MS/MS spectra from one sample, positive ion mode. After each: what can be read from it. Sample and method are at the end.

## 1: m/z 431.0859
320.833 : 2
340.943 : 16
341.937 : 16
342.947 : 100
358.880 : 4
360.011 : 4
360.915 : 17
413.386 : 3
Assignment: Likely inorganic or metal-containing ion. Confidence 0.80. Retention time: 9.4 min.

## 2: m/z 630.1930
223.048 : 50 [C10H9NO5+•]
224.140 : 15 [C13H20O3+•]
225.108 : 34 [C7H17N2O6+]
355.056 : 31 [C17H16BrN4+]
356.105 : 14
357.086 : 22
371.114 : 45
372.031 : 23 [C12H15BrN5O4+]
373.101 : 100
446.111 : 20 [C26H25BrNO+]
447.101 : 40 [C20H24BrN4O3+]
594.886 : 66
611.630 : 21
612.496 : 26
Assignment: Best ion formula, uncertain: C29H37BrN5O6+. This scan alone may not settle the call. Confidence 0.60. Retention time: 10.1 min.

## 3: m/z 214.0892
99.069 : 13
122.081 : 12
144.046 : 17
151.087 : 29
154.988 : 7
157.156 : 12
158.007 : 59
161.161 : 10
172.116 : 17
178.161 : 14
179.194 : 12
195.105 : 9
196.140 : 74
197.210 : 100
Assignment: By mass alone: 151.087 C8H11N2O+. No formula scored well. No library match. Retention time: 10.8 min.

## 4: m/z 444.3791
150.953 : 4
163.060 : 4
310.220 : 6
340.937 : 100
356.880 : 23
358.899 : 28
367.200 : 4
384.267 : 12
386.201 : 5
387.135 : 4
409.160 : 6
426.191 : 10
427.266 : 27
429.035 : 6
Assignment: Likely siloxane background ion. This scan alone may not settle the call. Confidence 0.93. Retention time: 10.3 min.

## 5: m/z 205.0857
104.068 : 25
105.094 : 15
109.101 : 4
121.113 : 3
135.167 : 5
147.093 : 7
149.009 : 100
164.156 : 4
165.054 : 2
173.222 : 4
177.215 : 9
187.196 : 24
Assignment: Best ion formula, uncertain: C12H13O3+. This scan alone may not settle the call. Much of the strong signal is not assigned to this ion. Retention time: 9.6 min.

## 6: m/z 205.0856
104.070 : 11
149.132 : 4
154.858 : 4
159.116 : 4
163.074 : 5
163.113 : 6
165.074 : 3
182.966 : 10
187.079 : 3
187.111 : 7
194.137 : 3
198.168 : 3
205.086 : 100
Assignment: Best ion formula, uncertain: C12H13O3+. This scan alone may not settle the call. Retention time: 10.4 min.

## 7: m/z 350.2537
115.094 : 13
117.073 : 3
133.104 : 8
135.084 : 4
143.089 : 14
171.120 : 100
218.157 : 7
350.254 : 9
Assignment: Formula candidates: C18H40NOS2+ (79% of fragment height). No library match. Retention time: 10.7 min.

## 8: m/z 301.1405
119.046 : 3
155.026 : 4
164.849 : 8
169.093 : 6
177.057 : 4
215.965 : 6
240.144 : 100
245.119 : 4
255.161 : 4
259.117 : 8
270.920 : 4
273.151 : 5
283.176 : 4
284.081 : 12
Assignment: The ion is C16H22NaO4+. This ion alone may not settle the call. Much of the strong signal is not assigned to this ion. Retention time: 9.4 min.

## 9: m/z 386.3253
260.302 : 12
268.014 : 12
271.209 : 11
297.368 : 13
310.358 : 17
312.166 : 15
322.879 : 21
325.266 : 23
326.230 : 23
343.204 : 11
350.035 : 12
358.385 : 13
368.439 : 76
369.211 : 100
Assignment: Best ion formula, uncertain: C22H44NO4+. This scan alone may not settle the call. Much of the strong signal is not assigned to this ion. Retention time: 9.9 min.

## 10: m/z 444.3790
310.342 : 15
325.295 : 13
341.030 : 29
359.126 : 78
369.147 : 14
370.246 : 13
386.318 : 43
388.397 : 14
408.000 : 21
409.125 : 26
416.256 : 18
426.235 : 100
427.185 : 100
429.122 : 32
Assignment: Likely siloxane background ion. This scan alone may not settle the call. Confidence 0.93. Retention time: 9.7 min.

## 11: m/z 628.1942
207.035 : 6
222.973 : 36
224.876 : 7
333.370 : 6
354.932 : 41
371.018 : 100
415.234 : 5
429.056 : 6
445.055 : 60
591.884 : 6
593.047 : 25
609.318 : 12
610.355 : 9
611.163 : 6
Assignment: Likely siloxane background ion. This scan alone may not settle the call. Confidence 0.93. Retention time: 10.2 min.

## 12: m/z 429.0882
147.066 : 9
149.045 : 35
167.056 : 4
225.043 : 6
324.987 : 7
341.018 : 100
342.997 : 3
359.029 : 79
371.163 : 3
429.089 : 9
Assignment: Likely siloxane background ion. Confidence 0.95. Retention time: 10.2 min.

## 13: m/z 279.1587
149.023 : 100 [C8H5O3+]
229.924 : 14
239.922 : 6
Assignment: C16H23O4+; most likely C16H22O4 as [M+H]+. No structure assigned. Likely class: Benzene and substituted derivatives. Confidence 0.92. Retention time: 10.1 min.
Ranked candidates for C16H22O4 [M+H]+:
- Dibutyl phthalate, CCCCOC(=O)c1ccccc1C(=O)OCCCC, p=30%
- Diisobutyl phthalate, CC(C)COC(=O)c1ccccc1C(=O)OCC(C)C, p=8%
- MEHP, CCCCC(CC)COC(=O)c1ccccc1C(=O)O, p=5%
- Octyl hydrogen phthalate, CCCCCCCCOC(=O)c1ccccc1C(=O)O, p=5%
- none of these, p=52%

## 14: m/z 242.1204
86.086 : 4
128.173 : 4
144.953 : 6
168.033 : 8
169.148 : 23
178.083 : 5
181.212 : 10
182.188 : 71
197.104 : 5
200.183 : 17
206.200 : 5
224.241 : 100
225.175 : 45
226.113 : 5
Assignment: Best ion formula, uncertain: C12H20NO2S+. This scan alone may not settle the call. Much of the strong signal is not assigned to this ion. Retention time: 10.5 min.

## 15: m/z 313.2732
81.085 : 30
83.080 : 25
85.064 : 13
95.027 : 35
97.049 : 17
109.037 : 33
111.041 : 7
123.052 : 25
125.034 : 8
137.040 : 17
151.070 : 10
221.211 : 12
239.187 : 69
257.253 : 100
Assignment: Best ion formula, uncertain: C19H37O3+. This scan alone may not settle the call. Much of the strong signal is not assigned to this ion. Retention time: 9.6 min.

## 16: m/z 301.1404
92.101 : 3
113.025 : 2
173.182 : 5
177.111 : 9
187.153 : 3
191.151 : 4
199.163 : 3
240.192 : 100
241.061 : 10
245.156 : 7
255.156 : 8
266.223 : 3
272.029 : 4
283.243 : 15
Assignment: Best ion formula, uncertain: C16H22NaO4+. This scan alone may not settle the call. Much of the strong signal is not assigned to this ion. Retention time: 10.1 min.

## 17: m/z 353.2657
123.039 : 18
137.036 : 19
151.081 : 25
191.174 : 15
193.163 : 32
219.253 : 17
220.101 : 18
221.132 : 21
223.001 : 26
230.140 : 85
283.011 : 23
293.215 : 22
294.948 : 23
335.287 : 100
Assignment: No formula scored well. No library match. Retention time: 9.6 min.

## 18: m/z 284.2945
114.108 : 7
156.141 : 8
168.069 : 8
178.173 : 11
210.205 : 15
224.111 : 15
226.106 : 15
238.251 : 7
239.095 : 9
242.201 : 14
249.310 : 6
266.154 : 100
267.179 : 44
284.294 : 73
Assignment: Best ion formula, uncertain: C18H38NO+. Much of the strong signal is not assigned to this ion. Retention time: 10.3 min.

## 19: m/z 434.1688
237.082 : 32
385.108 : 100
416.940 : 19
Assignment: Best ion formula, uncertain: C22H26F2N3O2S+. This scan alone may not settle the call. Retention time: 10.0 min.

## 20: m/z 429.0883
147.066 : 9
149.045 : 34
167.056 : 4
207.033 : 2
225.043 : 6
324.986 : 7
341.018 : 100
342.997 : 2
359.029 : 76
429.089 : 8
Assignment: Likely siloxane background ion. Confidence 0.95. Retention time: 9.3 min.

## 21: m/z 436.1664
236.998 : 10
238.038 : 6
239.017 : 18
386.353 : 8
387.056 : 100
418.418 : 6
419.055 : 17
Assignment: Best ion formula, uncertain: C24H23FN3O4+. This scan alone may not settle the call. Much of the strong signal is not assigned to this ion. Retention time: 10.0 min.

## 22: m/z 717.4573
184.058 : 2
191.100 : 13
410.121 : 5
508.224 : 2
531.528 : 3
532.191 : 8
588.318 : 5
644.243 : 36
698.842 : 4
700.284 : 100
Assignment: Best ion formula, uncertain: C42H61N4O6+. This scan alone may not settle the call. Much of the strong signal is not assigned to this ion. Retention time: 10.5 min.

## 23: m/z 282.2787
95.085 : 7 [C7H11+]
97.101 : 12 [C7H13+]
109.101 : 6 [C8H13+]
111.117 : 9 [C8H15+]
114.091 : 10 [C6H12NO+]
121.101 : 6 [C9H13+]
128.107 : 8 [C7H14NO+]
135.117 : 10 [C10H15+]
142.123 : 6 [C8H16NO+]
149.133 : 10 [C11H17+]
163.148 : 7
247.242 : 33 [C18H31+ (H2O + NH3 lost)]
265.253 : 29 [C18H33O+ (NH3 lost)]
282.279 : 100 [precursor]
Assignment: A weak lead: FA 18:1 amide, C18H35NO, [M+H]+. Confidence 0.53. Retention time: 9.5 min.

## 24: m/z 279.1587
149.023 : 100 [C8H5O3+]
229.924 : 13
239.902 : 2
239.922 : 6
Assignment: C16H23O4+; most likely C16H22O4 as [M+H]+. No structure assigned. Likely class: Benzene and substituted derivatives. This scan alone may not settle the call. Confidence 0.72. Retention time: 9.7 min.
Ranked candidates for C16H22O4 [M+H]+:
- Dibutyl phthalate, CCCCOC(=O)c1ccccc1C(=O)OCCCC, p=25%
- Diisobutyl phthalate, CC(C)COC(=O)c1ccccc1C(=O)OCC(C)C, p=7%
- Octyl hydrogen phthalate, CCCCCCCCOC(=O)c1ccccc1C(=O)O, p=5%
- none of these, p=63%

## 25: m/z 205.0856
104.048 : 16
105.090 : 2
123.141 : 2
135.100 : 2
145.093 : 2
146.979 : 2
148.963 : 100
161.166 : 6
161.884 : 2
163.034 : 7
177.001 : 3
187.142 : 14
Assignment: Best ion formula, uncertain: C12H13O3+. This scan alone may not settle the call. Much of the strong signal is not assigned to this ion. Retention time: 9.2 min.

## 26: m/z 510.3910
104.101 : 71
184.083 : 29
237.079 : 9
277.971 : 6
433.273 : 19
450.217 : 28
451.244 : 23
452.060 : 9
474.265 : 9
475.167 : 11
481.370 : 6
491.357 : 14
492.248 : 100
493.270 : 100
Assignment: Best ion formula, uncertain: C26H57NO6P+. Much of the strong signal is not assigned to this ion. Retention time: 10.0 min.

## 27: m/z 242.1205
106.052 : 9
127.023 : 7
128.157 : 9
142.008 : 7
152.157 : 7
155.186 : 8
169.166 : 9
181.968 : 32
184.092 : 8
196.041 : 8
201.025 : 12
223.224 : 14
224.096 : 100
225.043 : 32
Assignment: Best ion formula, uncertain: C12H20NO2S+. This scan alone may not settle the call. Much of the strong signal is not assigned to this ion. Retention time: 9.5 min.

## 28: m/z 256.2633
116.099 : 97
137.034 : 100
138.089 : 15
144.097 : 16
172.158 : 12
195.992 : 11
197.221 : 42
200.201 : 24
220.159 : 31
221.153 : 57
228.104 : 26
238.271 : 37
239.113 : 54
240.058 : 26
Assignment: Best ion formula, uncertain: C16H34NO+. This scan alone may not settle the call. Much of the strong signal is not assigned to this ion. Retention time: 9.2 min.

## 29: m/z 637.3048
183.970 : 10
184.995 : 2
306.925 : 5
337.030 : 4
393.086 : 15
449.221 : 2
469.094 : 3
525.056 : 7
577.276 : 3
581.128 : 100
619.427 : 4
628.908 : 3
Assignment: Best ion formula, uncertain: C33H51O8P2+. This scan alone may not settle the call. Much of the strong signal is not assigned to this ion. Retention time: 9.7 min.

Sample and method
Sample origin: Homo sapiens
Instrument: LTQ Velos ETD
Sample: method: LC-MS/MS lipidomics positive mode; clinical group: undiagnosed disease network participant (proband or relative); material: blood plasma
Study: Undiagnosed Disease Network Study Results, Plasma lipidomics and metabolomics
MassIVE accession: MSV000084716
